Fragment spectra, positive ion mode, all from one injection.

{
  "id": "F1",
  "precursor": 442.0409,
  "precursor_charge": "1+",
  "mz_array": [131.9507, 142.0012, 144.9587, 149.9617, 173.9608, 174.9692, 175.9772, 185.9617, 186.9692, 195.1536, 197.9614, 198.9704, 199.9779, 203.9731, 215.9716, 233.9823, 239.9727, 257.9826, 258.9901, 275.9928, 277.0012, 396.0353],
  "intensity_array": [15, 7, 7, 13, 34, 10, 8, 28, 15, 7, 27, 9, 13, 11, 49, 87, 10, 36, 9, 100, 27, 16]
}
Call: Reads as inorganic or metal-containing ion. Retention 38 s.

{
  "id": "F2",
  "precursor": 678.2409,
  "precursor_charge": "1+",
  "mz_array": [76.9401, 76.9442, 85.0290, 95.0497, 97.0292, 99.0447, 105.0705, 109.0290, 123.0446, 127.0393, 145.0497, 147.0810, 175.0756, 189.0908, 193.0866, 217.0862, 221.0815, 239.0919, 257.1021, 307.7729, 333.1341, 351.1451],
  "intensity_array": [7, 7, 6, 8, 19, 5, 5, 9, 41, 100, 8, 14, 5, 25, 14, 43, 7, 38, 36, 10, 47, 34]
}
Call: Formula candidates: C32H40NO15+ (score 0.65, explains 85%). The first would be C32H36O15 as [M+NH4]+. If C32H40NO15+: main product ions: 351.1451 C18H23O7+, 333.1341 C18H21O6+, 257.1021 C12H17O6+, 239.0919 C12H15O5+, 221.0815 C12H13O4+, 217.0862 C13H13O3+, 193.0866 C11H13O3+, 189.0908 C12H13O2+, 175.0756 C11H11O2+, 147.0810 C10H11O+, 145.0497 C6H9O4+, 127.0393 C6H7O3+, 123.0446 C7H7O2+, 109.0290 C6H5O2+, 105.0705 C8H9+, 99.0447 C5H7O2+, 97.0292 C5H5O2+, 95.0497 C6H7O+, 85.0290 C4H5O2+. Retention 245 s.

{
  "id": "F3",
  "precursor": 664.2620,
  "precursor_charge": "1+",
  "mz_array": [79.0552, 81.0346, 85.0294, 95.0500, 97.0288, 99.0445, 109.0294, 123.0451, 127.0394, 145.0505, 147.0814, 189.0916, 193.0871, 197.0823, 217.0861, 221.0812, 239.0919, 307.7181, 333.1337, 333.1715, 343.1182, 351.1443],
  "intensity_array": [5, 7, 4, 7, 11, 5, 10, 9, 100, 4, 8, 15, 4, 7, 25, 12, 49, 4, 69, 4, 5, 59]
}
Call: Formula candidates: C32H42NO14+ (score 0.52, explains 89%). The first would be C32H38O14 as [M+NH4]+. If C32H42NO14+: peaks explained: 351.1443 C18H23O7+, 343.1182 C19H19O6+, 333.1337 C18H21O6+, 239.0919 C12H15O5+, 221.0812 C12H13O4+, 217.0861 C13H13O3+, 197.0823 C10H13O4+, 189.0916 C12H13O2+, 147.0814 C10H11O+, 127.0394 C6H7O3+, 123.0451 C7H7O2+, 109.0294 C6H5O2+, 99.0445 C5H7O2+, 97.0288 C5H5O2+, 95.0500 C6H7O+, 85.0294 C4H5O2+, 81.0346 C5H5O+, 79.0552 C6H7+. Retention 252 s.

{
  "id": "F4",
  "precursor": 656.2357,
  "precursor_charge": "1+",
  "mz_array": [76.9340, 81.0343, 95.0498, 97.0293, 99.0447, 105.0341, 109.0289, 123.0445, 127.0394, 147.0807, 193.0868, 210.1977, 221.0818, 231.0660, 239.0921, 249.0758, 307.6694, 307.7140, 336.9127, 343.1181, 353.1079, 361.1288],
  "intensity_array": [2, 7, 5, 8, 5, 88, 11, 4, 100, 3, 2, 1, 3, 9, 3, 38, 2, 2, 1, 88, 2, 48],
  "annotation": ["", "C5H5O+", "C6H7O+", "C5H5O2+", "C5H7O2+", "C7H5O+", "C6H5O2+", "C7H7O2+", "C6H7O3+", "", "", "", "", "C13H11O4+", "", "C13H13O5+", "", "", "", "C19H19O6+", "", "C19H21O7+"]
}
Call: Likely formula C33H34O13 ([M+NH4]+, ion C33H38NO13+). A better scan would help confirm this. Retention 275 s.

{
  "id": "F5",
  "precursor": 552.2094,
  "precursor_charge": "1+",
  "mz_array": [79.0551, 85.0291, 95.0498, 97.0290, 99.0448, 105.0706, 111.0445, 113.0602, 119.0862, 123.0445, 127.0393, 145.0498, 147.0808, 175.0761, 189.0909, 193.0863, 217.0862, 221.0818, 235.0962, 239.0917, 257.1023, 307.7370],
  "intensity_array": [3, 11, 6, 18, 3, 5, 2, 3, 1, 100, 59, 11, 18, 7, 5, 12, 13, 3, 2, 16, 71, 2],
  "annotation": ["", "C4H5O2+", "C6H7O+", "C5H5O2+", "", "C8H9+", "", "", "", "C7H7O2+", "C6H7O3+", "C6H9O4+", "C10H11O+", "C11H11O2+", "C12H13O2+", "C11H13O3+", "C13H13O3+", "", "", "C12H15O5+", "C12H17O6+", ""]
}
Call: Likely formula C26H30O12 ([M+NH4]+, ion C26H34NO12+). Retention 226 s.

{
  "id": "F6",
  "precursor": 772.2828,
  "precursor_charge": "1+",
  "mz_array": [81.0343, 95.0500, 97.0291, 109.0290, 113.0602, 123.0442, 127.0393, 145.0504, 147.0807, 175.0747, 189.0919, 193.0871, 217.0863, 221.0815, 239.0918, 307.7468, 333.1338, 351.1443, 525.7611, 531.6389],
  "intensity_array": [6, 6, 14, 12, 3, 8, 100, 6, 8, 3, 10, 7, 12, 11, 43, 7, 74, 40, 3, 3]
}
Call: Not annotated. Retention 284 s.

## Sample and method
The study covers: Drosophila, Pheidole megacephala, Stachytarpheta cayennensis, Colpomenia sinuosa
Instrument: Q Exactive
Method: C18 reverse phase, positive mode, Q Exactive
Latitude and longitude as deposited: 21.63 N, 158.05 W
Extract: methanol-water (7:3)
Project: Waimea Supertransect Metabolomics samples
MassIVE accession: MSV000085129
